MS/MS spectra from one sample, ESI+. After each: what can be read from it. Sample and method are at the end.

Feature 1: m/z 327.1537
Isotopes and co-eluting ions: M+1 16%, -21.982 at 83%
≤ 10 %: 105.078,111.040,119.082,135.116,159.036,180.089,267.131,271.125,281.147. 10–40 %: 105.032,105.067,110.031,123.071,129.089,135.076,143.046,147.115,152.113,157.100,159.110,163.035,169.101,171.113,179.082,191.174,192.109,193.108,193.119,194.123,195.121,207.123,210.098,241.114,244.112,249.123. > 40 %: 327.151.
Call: Losses from the precursor: CH2O2 to 281.147. Fragments with one fitting formula: 169.101 C13H13+, 157.100 C12H13+, 147.115 C11H15+, 135.116 C10H15+. No formula scored well. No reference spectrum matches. Retention 7.2 min. Collision energy 24.

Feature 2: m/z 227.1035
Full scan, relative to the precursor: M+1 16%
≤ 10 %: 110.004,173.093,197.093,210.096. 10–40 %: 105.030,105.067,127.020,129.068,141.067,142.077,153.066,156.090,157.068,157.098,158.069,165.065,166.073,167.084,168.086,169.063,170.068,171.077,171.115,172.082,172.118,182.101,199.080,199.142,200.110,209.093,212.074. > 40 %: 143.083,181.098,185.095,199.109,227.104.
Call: Tentative composition C15H15O2+. This spectrum alone may not be enough to confirm it. Retention 7.2 min. Collision energy 15.7.

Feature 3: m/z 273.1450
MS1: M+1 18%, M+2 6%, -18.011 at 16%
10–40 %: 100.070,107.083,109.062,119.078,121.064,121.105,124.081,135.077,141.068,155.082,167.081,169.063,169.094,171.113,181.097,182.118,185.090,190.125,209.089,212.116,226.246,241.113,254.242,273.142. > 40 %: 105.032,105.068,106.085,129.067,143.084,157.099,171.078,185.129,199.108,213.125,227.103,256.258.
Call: Losses from the precursor: C2H6O to 227.103, C2H4O2 to 213.125. Fragments with one fitting formula: 157.099 C12H13+, 143.084 C11H11+, 141.068 C11H9+, 121.064 C8H9O+, 106.085 C4H12NO2+. No formula scored well. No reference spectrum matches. Retention 7.3 min. Collision energy 19.

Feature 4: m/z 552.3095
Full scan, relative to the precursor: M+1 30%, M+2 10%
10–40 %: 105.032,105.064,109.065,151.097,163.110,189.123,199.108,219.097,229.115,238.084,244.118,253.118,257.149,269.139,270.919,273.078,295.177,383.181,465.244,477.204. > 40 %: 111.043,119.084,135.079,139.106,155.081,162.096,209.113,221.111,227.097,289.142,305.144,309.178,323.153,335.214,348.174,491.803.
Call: Fragments with one fitting formula: 119.084 C9H11+, 111.043 C6H7O2+. No formula scored well. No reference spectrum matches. Retention 7.3 min. Collision energy 42.

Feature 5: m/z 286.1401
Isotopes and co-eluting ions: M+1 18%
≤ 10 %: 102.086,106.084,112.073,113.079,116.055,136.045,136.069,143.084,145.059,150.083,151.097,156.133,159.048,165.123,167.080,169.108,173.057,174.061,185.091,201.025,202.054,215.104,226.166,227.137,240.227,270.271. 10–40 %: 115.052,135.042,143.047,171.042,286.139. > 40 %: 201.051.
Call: Tentative composition C17H20NO3+. A better scan would help confirm this. Much of the strong signal is not assigned to this ion. Retention 7.3 min. Collision energy 20.

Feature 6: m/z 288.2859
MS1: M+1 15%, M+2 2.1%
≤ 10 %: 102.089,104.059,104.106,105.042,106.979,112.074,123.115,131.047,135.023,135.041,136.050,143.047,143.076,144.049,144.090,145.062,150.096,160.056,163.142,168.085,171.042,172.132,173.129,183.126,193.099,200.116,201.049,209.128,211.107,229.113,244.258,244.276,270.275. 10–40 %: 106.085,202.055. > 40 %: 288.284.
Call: Losses from the precursor: H2O to 270.275. No formula scored well. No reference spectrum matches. Retention 7.3 min. Collision energy 20.6.

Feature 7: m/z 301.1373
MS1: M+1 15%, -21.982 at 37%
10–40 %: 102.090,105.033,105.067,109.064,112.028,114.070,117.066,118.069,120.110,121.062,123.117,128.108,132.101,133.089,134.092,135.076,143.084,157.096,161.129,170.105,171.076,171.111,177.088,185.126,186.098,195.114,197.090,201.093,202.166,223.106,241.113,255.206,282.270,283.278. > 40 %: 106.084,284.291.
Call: Tentative composition C16H22NaO4+. A better scan would help confirm this. Much of the strong signal is not assigned to this ion. Retention 7.3 min. Collision energy 22.

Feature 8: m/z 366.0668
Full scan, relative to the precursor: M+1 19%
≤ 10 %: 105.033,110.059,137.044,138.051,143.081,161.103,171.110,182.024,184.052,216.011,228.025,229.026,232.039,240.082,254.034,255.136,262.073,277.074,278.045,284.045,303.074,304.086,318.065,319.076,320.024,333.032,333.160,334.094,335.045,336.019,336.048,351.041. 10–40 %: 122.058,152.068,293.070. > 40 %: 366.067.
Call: Tentative composition C16H14F2N3O3S+. A better scan would help confirm this. Retention 7.3 min. Collision energy 27.

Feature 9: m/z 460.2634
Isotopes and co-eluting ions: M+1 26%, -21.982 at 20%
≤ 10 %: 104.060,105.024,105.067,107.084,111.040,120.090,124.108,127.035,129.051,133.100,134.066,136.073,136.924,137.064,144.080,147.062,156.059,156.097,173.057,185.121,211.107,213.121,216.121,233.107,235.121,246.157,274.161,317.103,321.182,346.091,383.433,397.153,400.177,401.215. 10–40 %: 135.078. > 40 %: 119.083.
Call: Tentative composition C26H38NO6+. A better scan would help confirm this. Much of the strong signal is not assigned to this ion. Retention 7.3 min. Collision energy 34.

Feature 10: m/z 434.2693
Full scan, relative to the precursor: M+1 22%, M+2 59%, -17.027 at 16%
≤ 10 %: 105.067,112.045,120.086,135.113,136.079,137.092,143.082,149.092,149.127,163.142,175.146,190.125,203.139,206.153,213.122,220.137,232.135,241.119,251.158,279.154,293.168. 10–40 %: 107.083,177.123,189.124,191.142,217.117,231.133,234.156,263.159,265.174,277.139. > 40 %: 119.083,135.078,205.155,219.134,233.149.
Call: Fragments with one fitting formula: 163.142 C7H19N2O2+, 149.127 C6H17N2O2+. No formula scored well. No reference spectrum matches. Retention 7.3 min. Collision energy 32.

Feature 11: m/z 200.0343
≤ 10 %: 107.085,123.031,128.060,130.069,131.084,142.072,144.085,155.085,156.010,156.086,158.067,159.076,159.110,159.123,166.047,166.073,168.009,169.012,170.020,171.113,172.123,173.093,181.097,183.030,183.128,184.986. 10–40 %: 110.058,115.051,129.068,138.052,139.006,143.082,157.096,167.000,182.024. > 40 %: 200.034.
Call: Losses from the precursor: H2O to 182.024, CH4O to 168.009, H2S to 166.047. No formula scored well. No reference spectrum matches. Retention 7.3 min. Collision energy 14.

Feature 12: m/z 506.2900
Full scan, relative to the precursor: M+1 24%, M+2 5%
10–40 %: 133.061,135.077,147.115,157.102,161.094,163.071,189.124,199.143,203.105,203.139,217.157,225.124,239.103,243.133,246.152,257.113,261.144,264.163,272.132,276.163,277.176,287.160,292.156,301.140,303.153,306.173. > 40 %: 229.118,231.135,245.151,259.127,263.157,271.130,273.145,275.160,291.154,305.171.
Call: Fragments with one fitting formula: 147.115 C11H15+. No formula scored well. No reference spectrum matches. Retention 7.4 min. Collision energy 38.

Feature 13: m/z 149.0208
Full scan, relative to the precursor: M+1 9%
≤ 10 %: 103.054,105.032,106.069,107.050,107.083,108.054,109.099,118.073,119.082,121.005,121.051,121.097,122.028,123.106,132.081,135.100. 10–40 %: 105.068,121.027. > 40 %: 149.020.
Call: Losses from the precursor: CO to 121.027, CO2 to 105.032. No formula scored well. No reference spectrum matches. Retention 7.4 min. Collision energy 9.

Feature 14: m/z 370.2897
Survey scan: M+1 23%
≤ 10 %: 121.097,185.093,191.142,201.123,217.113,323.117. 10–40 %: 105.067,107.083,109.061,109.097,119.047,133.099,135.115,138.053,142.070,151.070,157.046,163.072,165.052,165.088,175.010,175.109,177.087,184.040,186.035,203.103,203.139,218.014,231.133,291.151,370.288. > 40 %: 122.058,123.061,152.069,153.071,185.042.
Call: Ion formula C19H41NNaO4+; adduct and structure open. This ion alone may not settle the call. Retention 7.4 min. Collision energy 27.

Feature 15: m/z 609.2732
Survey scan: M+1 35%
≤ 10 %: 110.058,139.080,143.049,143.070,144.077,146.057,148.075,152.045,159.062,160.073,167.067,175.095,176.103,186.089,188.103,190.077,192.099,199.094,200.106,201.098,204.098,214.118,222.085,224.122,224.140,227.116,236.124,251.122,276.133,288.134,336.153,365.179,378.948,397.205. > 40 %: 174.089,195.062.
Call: Ion formula C33H41N2O9+; adduct and structure open. Retention 7.4 min. Collision energy 46.

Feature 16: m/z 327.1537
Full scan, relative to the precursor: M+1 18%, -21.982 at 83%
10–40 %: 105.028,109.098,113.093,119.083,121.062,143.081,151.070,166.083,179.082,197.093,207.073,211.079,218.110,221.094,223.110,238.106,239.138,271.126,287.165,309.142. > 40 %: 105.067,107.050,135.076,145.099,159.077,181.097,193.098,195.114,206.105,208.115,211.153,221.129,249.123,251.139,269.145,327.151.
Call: Losses from the precursor: H2O to 309.142, C6H10O4 to 181.097. Fragments with one fitting formula: 145.099 C11H13+. Candidate ion formulas, none certain: C18H24NaO4+, score 0.16. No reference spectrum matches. Retention 7.4 min. Collision energy 24.

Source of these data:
Organism: Homo sapiens
Mass spectrometer: Agilent 6550 QTOF
Sample: method: RPLC positive mode; clinical group: unexplained infertility; material: follicular fluid; sample source: Follicular fluid; fertility status: UI
Title: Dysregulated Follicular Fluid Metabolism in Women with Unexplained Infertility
